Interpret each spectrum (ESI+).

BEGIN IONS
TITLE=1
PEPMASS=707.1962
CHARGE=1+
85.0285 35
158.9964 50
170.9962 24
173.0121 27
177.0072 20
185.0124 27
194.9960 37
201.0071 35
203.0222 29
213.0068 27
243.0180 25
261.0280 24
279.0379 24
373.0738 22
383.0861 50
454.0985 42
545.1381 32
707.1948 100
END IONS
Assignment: Fragments with one fitting formula: 85.0285 C4H5O2+. No confident formula. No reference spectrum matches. Retention 18 s.

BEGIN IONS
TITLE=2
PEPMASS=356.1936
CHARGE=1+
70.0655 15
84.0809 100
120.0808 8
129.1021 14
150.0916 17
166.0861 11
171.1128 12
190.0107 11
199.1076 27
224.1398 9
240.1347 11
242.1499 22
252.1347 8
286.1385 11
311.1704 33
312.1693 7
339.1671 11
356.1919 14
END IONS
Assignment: Ion formula probably C15H26N5O5+. This scan alone may not settle the call. Retention 31 s.
Annotated peaks: 356.1919 C15H26N5O5+ (precursor); 339.1671 C15H23N4O5+; 311.1704 C14H23N4O4+; 286.1385 C12H20N3O5+; 252.1347 C12H18N3O3+; 242.1499 C11H20N3O3+; 240.1347 C11H18N3O3+; 224.1398 C11H18N3O2+; 199.1076 C9H15N2O3+; 171.1128 C8H15N2O2+; 166.0861 C9H12NO2+; 150.0916 C9H12NO+; 129.1021 C6H13N2O+; 120.0808 C8H10N+; 84.0809 C5H10N+; 70.0655 C4H8N+

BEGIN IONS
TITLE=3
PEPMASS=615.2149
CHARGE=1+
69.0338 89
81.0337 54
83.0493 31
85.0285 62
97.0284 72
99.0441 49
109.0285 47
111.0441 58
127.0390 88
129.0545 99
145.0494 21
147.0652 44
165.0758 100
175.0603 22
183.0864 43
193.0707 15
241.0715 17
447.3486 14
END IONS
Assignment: Fragments with one fitting formula: 85.0285 C4H5O2+, 69.0338 C4H5O+. Ranked ion formulas (unconfirmed): C24H39O18+, score 0.31. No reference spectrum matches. Retention 28 s.

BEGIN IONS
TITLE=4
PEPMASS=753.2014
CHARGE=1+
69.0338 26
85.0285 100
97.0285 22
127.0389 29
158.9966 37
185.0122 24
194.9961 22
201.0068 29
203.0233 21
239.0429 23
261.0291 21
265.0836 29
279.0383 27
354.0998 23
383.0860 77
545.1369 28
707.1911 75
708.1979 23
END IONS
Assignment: Fragments with one fitting formula: 85.0285 C4H5O2+, 69.0338 C4H5O+. No confident formula. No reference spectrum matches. Retention 19 s.

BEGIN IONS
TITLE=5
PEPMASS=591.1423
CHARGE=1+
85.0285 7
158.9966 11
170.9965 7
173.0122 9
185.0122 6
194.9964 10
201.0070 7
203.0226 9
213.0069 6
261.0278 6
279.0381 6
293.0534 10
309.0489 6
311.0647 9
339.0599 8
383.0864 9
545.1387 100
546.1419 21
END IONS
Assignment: Losses from the precursor: CH2O2 to 545.1387. Fragments with one fitting formula: 85.0285 C4H5O2+. Ranked ion formulas (unconfirmed): C30H27N2O9S+, score 0.09. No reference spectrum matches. Retention 18 s.

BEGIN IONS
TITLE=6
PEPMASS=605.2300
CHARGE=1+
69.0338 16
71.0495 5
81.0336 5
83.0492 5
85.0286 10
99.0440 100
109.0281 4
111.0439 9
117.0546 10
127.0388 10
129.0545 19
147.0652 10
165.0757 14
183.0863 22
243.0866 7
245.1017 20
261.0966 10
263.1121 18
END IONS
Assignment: Fragments with one fitting formula: 117.0546 C5H9O3+, 85.0286 C4H5O2+, 69.0338 C4H5O+. Ranked ion formulas (unconfirmed): C23H41O18+, score 0.33. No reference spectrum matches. Retention 30 s.

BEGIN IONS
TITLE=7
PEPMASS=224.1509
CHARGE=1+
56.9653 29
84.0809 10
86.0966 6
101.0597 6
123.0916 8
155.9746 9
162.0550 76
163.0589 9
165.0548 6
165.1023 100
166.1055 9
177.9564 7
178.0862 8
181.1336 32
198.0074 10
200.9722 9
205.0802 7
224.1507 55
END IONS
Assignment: Ion formula probably C10H18N5O+. Retention 32 s.

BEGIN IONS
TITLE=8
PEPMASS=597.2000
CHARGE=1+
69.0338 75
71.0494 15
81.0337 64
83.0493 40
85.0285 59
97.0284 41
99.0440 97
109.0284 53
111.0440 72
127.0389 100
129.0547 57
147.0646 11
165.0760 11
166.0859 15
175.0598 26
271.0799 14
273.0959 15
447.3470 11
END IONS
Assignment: Losses from the precursor: C12H20O10 to 273.0959. Fragments with one fitting formula: 85.0285 C4H5O2+, 69.0338 C4H5O+. Ranked ion formulas (unconfirmed): C24H37O17+, score 0.32. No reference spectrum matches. Retention 33 s.

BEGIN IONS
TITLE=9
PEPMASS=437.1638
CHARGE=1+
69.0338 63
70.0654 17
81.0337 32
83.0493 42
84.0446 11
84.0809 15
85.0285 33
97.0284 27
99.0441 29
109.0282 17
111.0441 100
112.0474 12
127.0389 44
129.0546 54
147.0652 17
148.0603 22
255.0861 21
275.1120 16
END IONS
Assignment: Losses from the precursor: C6H10O5 to 275.1120. Fragments with one fitting formula: 85.0285 C4H5O2+, 84.0809 C5H10N+, 84.0446 C4H6NO+, 70.0654 C4H8N+. No confident formula. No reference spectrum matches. Retention 32 s.

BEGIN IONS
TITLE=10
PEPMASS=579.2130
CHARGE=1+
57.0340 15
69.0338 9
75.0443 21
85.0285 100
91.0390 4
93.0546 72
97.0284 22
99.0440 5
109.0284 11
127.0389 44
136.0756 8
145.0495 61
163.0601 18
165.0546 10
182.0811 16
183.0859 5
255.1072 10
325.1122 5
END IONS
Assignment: Ion C21H39O18+, likely [M+H]+ of C21H38O18; structure open. Retention 22 s.
Annotated peaks: 325.1122 C12H21O10+; 255.1072 C9H19O8+; 165.0546 C9H9O3+; 163.0601 C6H11O5+; 145.0495 C6H9O4+; 127.0389 C6H7O3+; 109.0284 C6H5O2+; 99.0440 C5H7O2+; 97.0284 C5H5O2+; 93.0546 C3H9O3+; 91.0390 C3H7O3+; 85.0285 C4H5O2+; 75.0443 C3H7O2+; 69.0338 C4H5O+; 57.0340 C3H5O+

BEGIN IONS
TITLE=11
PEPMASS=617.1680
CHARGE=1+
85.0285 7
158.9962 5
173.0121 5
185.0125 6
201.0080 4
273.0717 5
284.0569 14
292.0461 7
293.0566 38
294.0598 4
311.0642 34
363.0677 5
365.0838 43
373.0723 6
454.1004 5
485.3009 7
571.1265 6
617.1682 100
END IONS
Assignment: Ion C21H38KO18+, likely [M+K]+ of C21H38O18; structure open. This ion alone may not settle the call. Retention 17 s.
Annotated peaks: 617.1682 C21H38KO18+ (precursor); 571.1265 C19H32KO17+; 373.0723 C10H22KO12+; 365.0838 C12H22KO10+; 363.0677 C12H20KO10+; 293.0566 C16H14KO3+; 273.0717 C10H18KO6+; 85.0285 C4H5O2+

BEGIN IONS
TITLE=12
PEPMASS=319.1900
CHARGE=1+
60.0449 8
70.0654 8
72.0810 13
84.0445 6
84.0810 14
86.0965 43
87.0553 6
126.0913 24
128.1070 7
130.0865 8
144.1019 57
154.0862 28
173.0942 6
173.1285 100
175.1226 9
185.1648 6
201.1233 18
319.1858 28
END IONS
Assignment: Fragments with one fitting formula: 87.0553 C3H7N2O+, 86.0965 C5H12N+, 84.0810 C5H10N+, 84.0445 C4H6NO+, 72.0810 C4H10N+, 70.0654 C4H8N+, 60.0449 C2H6NO+. No confident formula. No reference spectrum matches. Retention 31 s.

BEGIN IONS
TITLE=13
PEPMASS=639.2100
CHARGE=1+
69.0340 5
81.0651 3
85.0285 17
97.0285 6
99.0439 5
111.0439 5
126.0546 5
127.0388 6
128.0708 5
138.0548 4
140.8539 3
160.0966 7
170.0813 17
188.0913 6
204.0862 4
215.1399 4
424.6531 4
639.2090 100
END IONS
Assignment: Fragments with one fitting formula: 85.0285 C4H5O2+, 69.0340 C4H5O+. No confident formula. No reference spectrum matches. Retention 31 s.

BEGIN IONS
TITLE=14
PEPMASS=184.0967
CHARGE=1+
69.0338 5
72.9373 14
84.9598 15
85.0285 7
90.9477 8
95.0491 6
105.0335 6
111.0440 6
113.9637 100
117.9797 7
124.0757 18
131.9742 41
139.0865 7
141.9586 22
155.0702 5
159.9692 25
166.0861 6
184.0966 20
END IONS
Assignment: Ion formula probably C9H14NO3+. Much of the strong signal is not assigned to this ion. Retention 37 s.

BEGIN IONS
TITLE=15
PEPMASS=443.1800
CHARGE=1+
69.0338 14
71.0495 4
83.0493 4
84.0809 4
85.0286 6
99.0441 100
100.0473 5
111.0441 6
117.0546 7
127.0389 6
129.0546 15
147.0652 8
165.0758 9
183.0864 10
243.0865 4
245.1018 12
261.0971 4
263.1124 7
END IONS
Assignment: Fragments with one fitting formula: 117.0546 C5H9O3+, 85.0286 C4H5O2+, 69.0338 C4H5O+. Ranked ion formulas (unconfirmed): C23H27N2O7+, score 0.09. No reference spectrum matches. Retention 28 s.

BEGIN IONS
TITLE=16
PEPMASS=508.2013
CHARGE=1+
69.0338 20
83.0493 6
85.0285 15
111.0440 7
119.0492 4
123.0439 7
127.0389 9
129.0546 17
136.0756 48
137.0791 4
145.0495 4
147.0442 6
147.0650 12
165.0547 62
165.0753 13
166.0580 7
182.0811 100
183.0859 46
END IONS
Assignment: Ranked ion formulas (unconfirmed): C21H34NO13+, score 0.59. If right, neutral C21H30O13, [M+NH4]+. Under C21H34NO13+: assigned ions: 182.0811 C9H12NO3+, 165.0753 C6H13O5+, 165.0547 C9H9O3+, 147.0650 C6H11O4+, 147.0442 C9H7O2+, 145.0495 C6H9O4+, 129.0546 C6H9O3+, 127.0389 C6H7O3+, 123.0439 C7H7O2+, 119.0492 C8H7O+, 111.0440 C6H7O2+, 85.0285 C4H5O2+, 83.0493 C5H7O+, 69.0338 C4H5O+. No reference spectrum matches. Retention 23 s.

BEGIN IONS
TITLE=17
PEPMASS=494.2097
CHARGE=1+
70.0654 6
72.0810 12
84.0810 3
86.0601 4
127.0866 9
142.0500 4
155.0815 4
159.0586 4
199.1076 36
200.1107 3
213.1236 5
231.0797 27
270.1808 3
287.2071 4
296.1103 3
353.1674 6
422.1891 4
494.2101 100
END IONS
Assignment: Fragments with one fitting formula: 142.0500 C6H8NO3+, 86.0601 C4H8NO+, 84.0810 C5H10N+, 72.0810 C4H10N+, 70.0654 C4H8N+. Ranked ion formulas (unconfirmed): C27H32N3O4S+, score 0.16. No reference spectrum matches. Retention 26 s.

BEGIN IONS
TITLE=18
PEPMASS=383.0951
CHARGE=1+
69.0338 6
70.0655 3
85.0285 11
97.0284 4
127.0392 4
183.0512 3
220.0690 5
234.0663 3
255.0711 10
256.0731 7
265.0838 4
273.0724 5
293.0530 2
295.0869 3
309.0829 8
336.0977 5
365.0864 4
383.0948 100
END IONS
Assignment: Losses from the precursor: H2O to 365.0864. Fragments with one fitting formula: 85.0285 C4H5O2+, 70.0655 C4H8N+, 69.0338 C4H5O+. Ranked ion formulas (unconfirmed): C11H20N4O9P+, score 0.19. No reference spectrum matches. Retention 17 s.

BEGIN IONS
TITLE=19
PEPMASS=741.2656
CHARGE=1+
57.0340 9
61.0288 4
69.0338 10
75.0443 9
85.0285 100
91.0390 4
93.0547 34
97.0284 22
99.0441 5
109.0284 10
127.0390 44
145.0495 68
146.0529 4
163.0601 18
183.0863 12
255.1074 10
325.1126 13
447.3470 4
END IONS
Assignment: Fragments with one fitting formula: 93.0547 C3H9O3+, 85.0285 C4H5O2+, 75.0443 C3H7O2+, 69.0338 C4H5O+, 57.0340 C3H5O+. Ranked ion formulas (unconfirmed): C28H45N4O19+, score 0.10. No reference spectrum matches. Retention 22 s.

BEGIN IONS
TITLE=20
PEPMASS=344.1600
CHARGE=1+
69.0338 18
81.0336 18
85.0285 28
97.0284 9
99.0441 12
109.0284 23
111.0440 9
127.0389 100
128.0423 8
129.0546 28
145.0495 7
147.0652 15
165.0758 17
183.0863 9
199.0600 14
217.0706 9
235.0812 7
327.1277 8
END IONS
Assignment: Fragments with one fitting formula: 85.0285 C4H5O2+, 69.0338 C4H5O+. No confident formula. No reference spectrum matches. Retention 22 s.

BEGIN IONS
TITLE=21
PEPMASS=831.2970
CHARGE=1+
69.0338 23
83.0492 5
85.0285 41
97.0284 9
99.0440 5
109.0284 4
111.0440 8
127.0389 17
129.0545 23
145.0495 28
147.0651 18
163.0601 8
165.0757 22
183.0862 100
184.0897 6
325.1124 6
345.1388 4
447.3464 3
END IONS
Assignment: Ion C30H55O26+, likely [M+H]+ of C30H54O26; structure open. Retention 21 s.
Annotated peaks: 325.1124 C12H21O10+; 183.0862 C6H15O6+; 165.0757 C6H13O5+; 163.0601 C6H11O5+; 147.0651 C6H11O4+; 145.0495 C6H9O4+; 129.0545 C6H9O3+; 127.0389 C6H7O3+; 111.0440 C6H7O2+; 109.0284 C6H5O2+; 99.0440 C5H7O2+; 97.0284 C5H5O2+; 85.0285 C4H5O2+; 83.0492 C5H7O+; 69.0338 C4H5O+

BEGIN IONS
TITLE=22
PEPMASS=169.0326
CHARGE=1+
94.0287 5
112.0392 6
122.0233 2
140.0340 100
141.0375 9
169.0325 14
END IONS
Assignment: [M+H]+ of C7H5NO4; a weak lead is 2,6-Pyridinedicarboxylic acid, O=C(O)c1cccc(C(=O)O)n1 or something close to it. Class: Pyridines and derivatives. What was isolated is the M+1 isotope of that ion. Retention 32 s.

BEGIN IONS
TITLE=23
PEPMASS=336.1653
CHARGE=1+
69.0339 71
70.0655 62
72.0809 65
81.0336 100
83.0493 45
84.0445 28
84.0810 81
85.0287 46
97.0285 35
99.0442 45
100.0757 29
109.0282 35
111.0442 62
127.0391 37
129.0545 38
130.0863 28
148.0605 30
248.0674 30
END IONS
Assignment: Ion formula probably C13H23N5NaO4+. This ion alone may not settle the call. Retention 29 s.
Annotated peaks: 148.0605 C5H10NO4+; 130.0863 C6H12NO2+; 129.0545 C6H9O3+; 127.0391 C6H7O3+; 111.0442 C6H7O2+; 109.0282 C6H5O2+; 100.0757 C5H10NO+; 99.0442 C5H7O2+; 97.0285 C5H5O2+; 85.0287 C4H5O2+; 84.0810 C5H10N+; 84.0445 C4H6NO+; 83.0493 C5H7O+; 81.0336 C5H5O+; 72.0809 C4H10N+; 70.0655 C4H8N+; 69.0339 C4H5O+

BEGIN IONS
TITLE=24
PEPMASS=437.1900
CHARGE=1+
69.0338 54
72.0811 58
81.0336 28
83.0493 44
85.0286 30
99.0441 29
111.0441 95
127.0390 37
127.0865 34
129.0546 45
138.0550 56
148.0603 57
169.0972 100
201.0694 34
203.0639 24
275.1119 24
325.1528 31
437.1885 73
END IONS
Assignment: Fragments with one fitting formula: 85.0286 C4H5O2+, 72.0811 C4H10N+, 69.0338 C4H5O+. No confident formula. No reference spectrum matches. Retention 28 s.

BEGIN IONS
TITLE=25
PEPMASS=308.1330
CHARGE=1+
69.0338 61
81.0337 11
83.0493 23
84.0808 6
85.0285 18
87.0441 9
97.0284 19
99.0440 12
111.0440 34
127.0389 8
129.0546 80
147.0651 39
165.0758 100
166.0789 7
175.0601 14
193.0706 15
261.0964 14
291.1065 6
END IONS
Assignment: Ion C12H22NO8+, likely [M+NH4]+ of C12H18O8; structure open. Retention 26 s.
Annotated peaks: 291.1065 C12H19O8+; 261.0964 C11H17O7+; 193.0706 C7H13O6+; 175.0601 C7H11O5+; 165.0758 C6H13O5+; 147.0651 C6H11O4+; 129.0546 C6H9O3+; 127.0389 C6H7O3+; 111.0440 C6H7O2+; 99.0440 C5H7O2+; 97.0284 C5H5O2+; 87.0441 C4H7O2+; 85.0285 C4H5O2+; 83.0493 C5H7O+; 81.0337 C5H5O+; 69.0338 C4H5O+

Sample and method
Species: Rattus norvegicus
MS platform: Q Exactive
Study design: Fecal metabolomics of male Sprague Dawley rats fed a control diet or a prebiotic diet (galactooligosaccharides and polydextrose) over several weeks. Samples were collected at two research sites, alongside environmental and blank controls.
Sample metadata: material: feces
Project: ONR RatStudy
